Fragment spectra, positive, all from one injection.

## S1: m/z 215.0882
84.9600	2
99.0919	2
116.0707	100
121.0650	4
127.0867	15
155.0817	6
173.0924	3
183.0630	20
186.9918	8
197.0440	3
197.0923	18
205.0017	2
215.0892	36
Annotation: Precursor loses CH4O to 183.0630. Elutes at 2.2 min.

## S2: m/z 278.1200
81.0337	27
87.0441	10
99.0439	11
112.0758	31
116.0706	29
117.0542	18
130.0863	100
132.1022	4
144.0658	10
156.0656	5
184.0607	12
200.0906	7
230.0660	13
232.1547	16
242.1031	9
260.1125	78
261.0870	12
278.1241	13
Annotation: Fragments with one fitting formula: 116.0706 C5H10NO2+, 112.0758 C6H10NO+, 87.0441 C4H7O2+, 81.0337 C5H5O+. Elutes at 2.5 min.

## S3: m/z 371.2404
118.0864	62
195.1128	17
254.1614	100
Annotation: Fragments with one fitting formula: 118.0864 C5H12NO2+. Elutes at 2.3 min.

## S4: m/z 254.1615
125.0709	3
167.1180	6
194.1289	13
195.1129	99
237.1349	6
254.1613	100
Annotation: [M+H]+ of C11H19N5O2; a weak lead is Verpacamide A, NC(N)=NCCCC1NC(=O)C2CCCN2C1=O or something close to it. Class: Carboxylic acids and derivatives. Estimated probability 0.60. Elutes at 2.1 min.
Chance of each structure for C11H19N5O2 [M+H]+: Verpacamide A, NC(N)=NCCCC1NC(=O)C2CCCN2C1=O 0.60 | not listed 0.40
Peaks: m/z 254.1613 C11H20N5O2+ precursor | m/z 237.1349 C11H17N4O2+ (NH3 lost) | m/z 195.1129 C10H15N2O2+ (CH5N3 lost) | m/z 194.1289 C10H16N3O+ (CH4N2O lost) | m/z 167.1180 C9H15N2O+ (C2H5N3O lost)

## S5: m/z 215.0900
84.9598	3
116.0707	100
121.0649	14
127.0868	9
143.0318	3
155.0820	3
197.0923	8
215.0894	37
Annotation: Fragments with one fitting formula: 121.0649 C8H9O+. Elutes at 2.4 min.

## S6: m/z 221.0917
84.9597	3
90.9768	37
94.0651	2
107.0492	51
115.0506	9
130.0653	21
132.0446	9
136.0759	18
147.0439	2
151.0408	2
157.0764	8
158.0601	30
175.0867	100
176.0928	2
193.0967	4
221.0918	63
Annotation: Best ion formula, uncertain: C11H13N2O3+. This spectrum alone may not be enough to confirm it. Estimated probability 0.74. Elutes at 2.4 min.
Chance of each structure for C11H12N2O3 [M+H]+: Oxindolylalanine, NC(CC1C(=O)Nc2ccccc21)C(=O)O 0.12 | not listed 0.88
Peaks: m/z 221.0918 C11H13N2O3+ precursor | m/z 193.0967 C10H13N2O2+ (CO lost) | m/z 175.0867 C10H11N2O+ (CH2O2 lost) | m/z 158.0601 C10H8NO+ (CH5NO2 lost) | m/z 157.0764 C10H9N2+ (CH2O2 + H2O lost) | m/z 136.0759 C8H10NO+ (C3H3NO2 lost) | m/z 132.0446 C8H6NO+ (C3H7NO2 lost) | m/z 130.0653 C9H8N+ (C2H5NO3 lost) | m/z 115.0506 C4H7N2O2+ | m/z 107.0492 C7H7O+

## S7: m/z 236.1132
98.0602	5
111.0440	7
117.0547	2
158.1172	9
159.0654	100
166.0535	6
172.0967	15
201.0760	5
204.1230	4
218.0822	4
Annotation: [M+NH4]+ of C9H14O6, probably triacetin, CC(=O)OCC(COC(C)=O)OC(C)=O. Estimated probability 0.76. Elutes at 2.5 min.
Chance of each structure for C9H14O6 [M+NH4]+: triacetin, CC(=O)OCC(COC(C)=O)OC(C)=O 0.76 | 1,1-diacetyloxypropan-2-yl acetate, CC(=O)OC(C)C(OC(C)=O)OC(C)=O 0.04 | not listed 0.20
Peaks: m/z 201.0760 C9H13O5+ (H2O + NH3 lost) | m/z 172.0967 C8H14NO3+ (CH2O2 + H2O lost) | m/z 159.0654 C7H11O4+ (C2H7NO2 lost) | m/z 158.1172 C8H16NO2+ (CH2O4 lost) | m/z 111.0440 C6H7O2+

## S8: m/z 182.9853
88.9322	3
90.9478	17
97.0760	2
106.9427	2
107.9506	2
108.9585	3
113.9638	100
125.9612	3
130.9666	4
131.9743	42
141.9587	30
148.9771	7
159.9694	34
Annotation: Reads as inorganic or metal-containing ion. Estimated probability 0.80. Elutes at 2.1 min.

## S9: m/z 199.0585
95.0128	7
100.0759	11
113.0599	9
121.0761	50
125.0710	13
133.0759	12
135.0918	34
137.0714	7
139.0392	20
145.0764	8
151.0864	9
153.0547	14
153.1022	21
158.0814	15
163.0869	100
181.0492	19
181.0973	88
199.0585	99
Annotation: Best ion formula, uncertain: C7H12NaO5+. May be an in-source fragment. Some main peaks are unassigned, so the spectrum may be mixed. Elutes at 2.2 min.

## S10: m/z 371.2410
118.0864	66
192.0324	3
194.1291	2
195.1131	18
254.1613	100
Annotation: Fragments with one fitting formula: 118.0864 C5H12NO2+. Elutes at 2.5 min.

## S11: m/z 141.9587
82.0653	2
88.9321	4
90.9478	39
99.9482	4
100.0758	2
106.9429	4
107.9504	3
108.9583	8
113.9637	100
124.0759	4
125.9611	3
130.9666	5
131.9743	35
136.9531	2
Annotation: Reads as inorganic or metal-containing ion. Estimated probability 0.80. Elutes at 2.5 min.

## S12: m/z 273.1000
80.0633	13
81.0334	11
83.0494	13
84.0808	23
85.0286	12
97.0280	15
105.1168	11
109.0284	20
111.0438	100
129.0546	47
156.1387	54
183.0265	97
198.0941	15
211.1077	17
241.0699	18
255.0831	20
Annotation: Fragments with one fitting formula: 156.1387 C9H18NO+, 85.0286 C4H5O2+, 84.0808 C5H10N+, 83.0494 C5H7O+. Often a marker: 84.0808 (lysine or pipecolate immonium); isomers are possible. Elutes at 2.5 min.

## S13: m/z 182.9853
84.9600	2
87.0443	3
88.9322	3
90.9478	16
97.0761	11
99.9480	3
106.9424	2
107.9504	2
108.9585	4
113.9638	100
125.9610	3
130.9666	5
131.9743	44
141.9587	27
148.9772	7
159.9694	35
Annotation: Reads as inorganic or metal-containing ion. Estimated probability 0.80. Elutes at 2.4 min.

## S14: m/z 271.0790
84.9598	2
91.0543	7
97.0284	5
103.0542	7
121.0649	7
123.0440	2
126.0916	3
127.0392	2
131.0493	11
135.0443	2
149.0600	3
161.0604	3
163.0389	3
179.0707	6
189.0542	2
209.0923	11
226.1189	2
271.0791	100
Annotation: Best ion formula, uncertain: C10H16NaO7+. Another ion of the same compound would help confirm this. Estimated probability 0.62. Elutes at 2.1 min.
Peaks: m/z 271.0791 C10H16NaO7+ precursor | m/z 179.0707 C10H11O3+ (H5NaO4 lost) | m/z 163.0389 C9H7O3+ | m/z 149.0600 C9H9O2+ | m/z 135.0443 C8H7O2+ | m/z 131.0493 C9H7O+ | m/z 127.0392 C6H7O3+ | m/z 123.0440 C7H7O2+ | m/z 121.0649 C8H9O+ | m/z 103.0542 C8H7+ | m/z 97.0284 C5H5O2+ | m/z 91.0543 C7H7+

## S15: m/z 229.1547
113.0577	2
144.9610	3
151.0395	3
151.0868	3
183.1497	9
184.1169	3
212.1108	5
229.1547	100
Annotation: Best ion formula, uncertain: C11H21N2O3+. Elutes at 2.5 min.

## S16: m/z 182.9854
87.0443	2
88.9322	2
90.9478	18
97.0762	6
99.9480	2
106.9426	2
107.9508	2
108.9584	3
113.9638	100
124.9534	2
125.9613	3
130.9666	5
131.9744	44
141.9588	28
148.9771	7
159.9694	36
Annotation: Reads as inorganic or metal-containing ion. Estimated probability 0.80. Elutes at 2.2 min.

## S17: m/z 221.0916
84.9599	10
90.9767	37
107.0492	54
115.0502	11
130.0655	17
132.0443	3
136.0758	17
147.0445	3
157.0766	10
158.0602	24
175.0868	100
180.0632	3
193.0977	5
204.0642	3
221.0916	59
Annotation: Precursor loses CH2O2 to 175.0868, CH2O2 + H2O to 157.0766. Fragments with one fitting formula: 157.0766 C10H9N2+, 136.0758 C8H10NO+, 130.0655 C9H8N+, 115.0502 C4H7N2O2+, 107.0492 C7H7O+. Often a marker: 136.0758 (tyrosine immonium), 130.0655 (indole methylene); isomers are possible. Elutes at 2.3 min.

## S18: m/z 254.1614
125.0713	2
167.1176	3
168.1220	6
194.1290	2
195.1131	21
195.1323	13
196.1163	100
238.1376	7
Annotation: Ion formula C11H20N5O2+; adduct and structure open. This scan alone may not settle the call. Some main peaks are unassigned, so the spectrum may be mixed. Elutes at 2.4 min.

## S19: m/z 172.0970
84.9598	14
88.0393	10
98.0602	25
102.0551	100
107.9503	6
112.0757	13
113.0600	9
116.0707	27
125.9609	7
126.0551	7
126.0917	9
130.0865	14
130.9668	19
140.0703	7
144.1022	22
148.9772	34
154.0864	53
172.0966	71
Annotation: Likely formula C8H13NO3 ([M+H]+, ion C8H14NO3+). Estimated probability 0.85. Elutes at 2.2 min.
Chance of each structure for C8H13NO3 [M+H]+: C4-homoserine lactone, CCCC(=O)NC1CCOC1=O 0.13 | not listed 0.87
Peaks: m/z 172.0966 C8H14NO3+ precursor | m/z 154.0864 C8H12NO2+ (H2O lost) | m/z 144.1022 C7H14NO2+ (CO lost) | m/z 140.0703 C7H10NO2+ (CH4O lost) | m/z 130.0865 C6H12NO2+ (C2H2O lost) | m/z 126.0917 C7H12NO+ (CH2O2 lost) | m/z 126.0551 C6H8NO2+ (C2H6O lost) | m/z 116.0707 C5H10NO2+ (C3H4O lost) | m/z 113.0600 C6H9O2+ (C2H5NO lost) | m/z 112.0757 C6H10NO+ (C2H4O2 lost) | m/z 102.0551 C4H8NO2+ (C4H6O lost) | m/z 98.0602 C5H8NO+ (C3H6O2 lost) | m/z 88.0393 C3H6NO2+ (C5H8O lost)

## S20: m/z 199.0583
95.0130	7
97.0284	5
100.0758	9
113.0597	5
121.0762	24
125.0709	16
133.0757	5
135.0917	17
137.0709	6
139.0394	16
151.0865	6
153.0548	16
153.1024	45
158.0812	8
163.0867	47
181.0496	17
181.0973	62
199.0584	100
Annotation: Best ion formula, uncertain: C7H12NaO5+. May be an in-source fragment. Elutes at 2.1 min.

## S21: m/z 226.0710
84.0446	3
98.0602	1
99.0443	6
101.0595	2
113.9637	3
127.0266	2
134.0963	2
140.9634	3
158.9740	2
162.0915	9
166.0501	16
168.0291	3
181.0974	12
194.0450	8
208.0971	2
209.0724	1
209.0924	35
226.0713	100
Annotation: Best ion formula, uncertain: C10H12NO5+. This spectrum alone may not be enough to confirm it. Elutes at 2.2 min.

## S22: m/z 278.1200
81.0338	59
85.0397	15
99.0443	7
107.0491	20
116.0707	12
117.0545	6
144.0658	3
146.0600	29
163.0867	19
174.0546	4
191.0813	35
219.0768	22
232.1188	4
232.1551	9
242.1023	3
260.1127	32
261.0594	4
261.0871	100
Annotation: Fragments with one fitting formula: 116.0707 C5H10NO2+, 99.0443 C5H7O2+, 81.0338 C5H5O+. Elutes at 2.3 min.

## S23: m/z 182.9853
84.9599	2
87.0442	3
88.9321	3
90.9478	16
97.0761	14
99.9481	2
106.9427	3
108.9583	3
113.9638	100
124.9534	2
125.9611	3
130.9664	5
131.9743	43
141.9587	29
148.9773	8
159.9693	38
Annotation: Reads as inorganic or metal-containing ion. Estimated probability 0.80. Elutes at 2.5 min.

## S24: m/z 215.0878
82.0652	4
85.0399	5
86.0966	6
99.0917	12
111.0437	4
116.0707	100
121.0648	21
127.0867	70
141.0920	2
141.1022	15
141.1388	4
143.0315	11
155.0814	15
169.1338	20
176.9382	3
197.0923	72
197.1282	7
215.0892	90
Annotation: Unknown. Elutes at 2.5 min.

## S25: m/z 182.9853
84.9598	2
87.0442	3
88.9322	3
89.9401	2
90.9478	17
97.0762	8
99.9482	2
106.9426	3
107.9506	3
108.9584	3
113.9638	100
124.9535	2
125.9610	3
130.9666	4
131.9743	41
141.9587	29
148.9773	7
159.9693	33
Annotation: Reads as inorganic or metal-containing ion. Estimated probability 0.80. Elutes at 2.3 min.

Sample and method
Source: Serratia plymuthica
Mass spectrometer: Q-Exactive
Preparation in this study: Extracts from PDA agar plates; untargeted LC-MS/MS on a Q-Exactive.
Treatment: monoculture
Medium: PDA agar
Project: Fusarium - Serratia Interaction
